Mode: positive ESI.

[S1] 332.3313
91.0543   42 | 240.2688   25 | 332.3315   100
Benzyl-dimethyl-tetradecylammonium, CCCCCCCCCCCCCC[N+](C)(C)Cc1ccccc1 or a close isomer (C23H42N, [M]+). Class: Benzene and substituted derivatives. Confidence 0.97. Elutes at 10.2 min.
Possible structures for C23H42N [M]+ (probability): Benzyl-dimethyl-tetradecylammonium, CCCCCCCCCCCCCC[N+](C)(C)Cc1ccccc1 0.97; not listed 0.03
Assigned peaks: 332.3315 C23H42N+ precursor; 240.2688 C16H34N+; 91.0543 C7H7+

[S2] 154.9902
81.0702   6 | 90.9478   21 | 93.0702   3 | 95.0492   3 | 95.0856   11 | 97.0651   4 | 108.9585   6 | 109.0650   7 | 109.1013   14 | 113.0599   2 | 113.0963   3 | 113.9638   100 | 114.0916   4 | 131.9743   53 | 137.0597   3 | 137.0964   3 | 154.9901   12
Probably not a sample metabolite as such: iron adduct ion, FeC4H7N2O+. Confidence 0.92. Elutes at 10.2 min.

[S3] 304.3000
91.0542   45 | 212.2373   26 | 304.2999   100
Benzododecinium, CCCCCCCCCCCC[N+](C)(C)Cc1ccccc1 or a close isomer (C21H38N, [M]+). Class: Benzene and substituted derivatives. Confidence 0.97. Elutes at 10.5 min.
Possible structures for C21H38N [M]+ (probability): Benzododecinium, CCCCCCCCCCCC[N+](C)(C)Cc1ccccc1 0.97; not listed 0.03
Assigned peaks: 304.2999 C21H38N+ precursor; 212.2373 C14H30N+; 91.0542 C7H7+

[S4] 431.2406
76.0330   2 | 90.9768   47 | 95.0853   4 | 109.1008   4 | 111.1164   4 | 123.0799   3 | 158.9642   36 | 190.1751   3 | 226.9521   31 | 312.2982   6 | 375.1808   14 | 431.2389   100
Ion formula probably C23H36NaO6+. This ion alone may not settle the call. Much of the strong signal is not assigned to this ion. Elutes at 10.6 min.

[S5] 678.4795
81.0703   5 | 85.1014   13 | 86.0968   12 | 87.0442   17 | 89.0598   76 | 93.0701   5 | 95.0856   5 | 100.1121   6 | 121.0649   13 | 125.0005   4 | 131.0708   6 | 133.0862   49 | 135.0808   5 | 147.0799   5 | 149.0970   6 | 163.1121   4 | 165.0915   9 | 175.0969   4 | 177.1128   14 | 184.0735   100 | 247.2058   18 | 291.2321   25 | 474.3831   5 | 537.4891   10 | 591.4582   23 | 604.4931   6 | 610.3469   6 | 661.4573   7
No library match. No confident formula. Small ions: 165.0915 C10H13O2+, 133.0862 C6H13O3+, 131.0708 C6H11O3+, 121.0649 C8H9O+, 100.1121 C6H14N+, 95.0856 C7H11+, 89.0598 C4H9O2+, 87.0442 C4H7O2+, 86.0968 C5H12N+, 85.1014 C6H13+. Often a marker: 133.0862 (polyethylene glycol unit), 89.0598 (polyethylene glycol unit); isomers are possible. Elutes at 10.7 min.

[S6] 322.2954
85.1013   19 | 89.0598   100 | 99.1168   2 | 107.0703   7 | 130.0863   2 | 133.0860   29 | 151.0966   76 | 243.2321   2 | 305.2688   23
Tentatively 2-[2-(2-undecoxyethoxy)ethoxy]ethanol, CCCCCCCCCCCOCCOCCOCCO or a related isomer (C17H36O4, [M+NH4]+). Confidence 0.69. Elutes at 10.7 min.
Possible structures for C17H36O4 [M+NH4]+ (probability): 2-[2-(2-undecoxyethoxy)ethoxy]ethanol, CCCCCCCCCCCOCCOCCOCCO 0.69; 2-[2-[2-(9-methyldecoxy)ethoxy]ethoxy]ethanol, CC(C)CCCCCCCCOCCOCCOCCO 0.07; not listed 0.24
Assigned peaks: 305.2688 C17H37O4+; 151.0966 C6H15O4+; 107.0703 C4H11O3+; 85.1013 C6H13+

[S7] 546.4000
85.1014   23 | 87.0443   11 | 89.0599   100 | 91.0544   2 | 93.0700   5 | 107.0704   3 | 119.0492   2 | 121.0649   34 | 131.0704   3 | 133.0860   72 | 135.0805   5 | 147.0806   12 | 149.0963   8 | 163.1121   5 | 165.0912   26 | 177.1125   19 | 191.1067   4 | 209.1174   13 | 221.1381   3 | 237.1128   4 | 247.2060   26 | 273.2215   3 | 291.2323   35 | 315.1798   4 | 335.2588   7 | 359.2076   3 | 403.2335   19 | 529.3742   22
Tentatively CCCCCCCCCc1ccc(OCCOCCOCCOCCOCCOCCOCCO)cc1 or a related isomer (C29H52O8, [M+NH4]+). Class: Benzene and substituted derivatives. Confidence 0.52. Elutes at 10.7 min.
Possible structures for C29H52O8 [M+NH4]+ (probability): CCCCCCCCCc1ccc(OCCOCCOCCOCCOCCOCCOCCO)cc1 0.22; CCCCCCC(C)(C)c1ccc(OCCOCCOCCOCCOCCOCCOCCO)cc1 0.18; not listed 0.60
Assigned peaks: 529.3742 C29H53O8+; 403.2335 C20H35O8+; 291.2323 C19H31O2+; 247.2060 C17H27O+; 209.1174 C12H17O3+; 165.0912 C10H13O2+; 163.1121 C11H15O+; 149.0963 C10H13O+; 147.0806 C10H11O+; 135.0805 C9H11O+; 121.0649 C8H9O+; 93.0700 C7H9+; 87.0443 C4H7O2+; 85.1014 C6H13+

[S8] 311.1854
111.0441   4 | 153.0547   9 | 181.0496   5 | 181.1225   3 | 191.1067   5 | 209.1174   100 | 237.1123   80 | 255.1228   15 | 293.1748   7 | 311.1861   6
C17H27O5+; most likely C17H26O5 as [M+H]+. No structure assigned. Confidence 0.83. Elutes at 10.7 min.
Assigned peaks: 311.1861 C17H27O5+ precursor; 293.1748 C17H25O4+; 255.1228 C13H19O5+; 237.1123 C13H17O4+; 209.1174 C12H17O3+; 191.1067 C12H15O2+; 181.0496 C9H9O4+; 153.0547 C8H9O3+

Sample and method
Source given for the study: environmental samples
Acquired on: Q Exactive
Preparation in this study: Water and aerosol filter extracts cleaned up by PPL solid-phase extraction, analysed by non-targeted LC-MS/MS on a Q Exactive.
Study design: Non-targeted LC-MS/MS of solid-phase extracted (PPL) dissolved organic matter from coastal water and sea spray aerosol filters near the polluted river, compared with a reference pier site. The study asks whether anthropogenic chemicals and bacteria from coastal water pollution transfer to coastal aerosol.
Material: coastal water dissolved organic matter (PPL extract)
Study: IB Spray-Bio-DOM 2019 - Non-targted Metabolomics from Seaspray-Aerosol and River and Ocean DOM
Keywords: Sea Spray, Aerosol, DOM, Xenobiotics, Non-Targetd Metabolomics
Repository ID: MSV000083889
